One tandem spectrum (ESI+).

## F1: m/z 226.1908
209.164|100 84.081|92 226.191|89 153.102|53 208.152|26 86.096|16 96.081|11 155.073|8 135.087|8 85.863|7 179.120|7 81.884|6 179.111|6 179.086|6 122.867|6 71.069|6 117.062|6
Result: Likely formula C12H23N3O ([M+H]+, ion C12H24N3O+). Estimated probability 0.82. Elutes at 414 s.
Fragment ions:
  84.081 C5H10N+
  86.096 C5H12N+
  96.081 C6H10N+
  153.102 C8H13N2O+ (C4H11N lost)
  209.164 C12H21N2O+ (NH3 lost)
  226.191 C12H24N3O+ (precursor)

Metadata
Run type: pooled QC
Method: positive ionization, MS/MS, C18 HPLC-HRMS
Study: Comparative metabolomics with Metaboseek reveals functions of peroxisomal alpha-oxidation in C. elegans
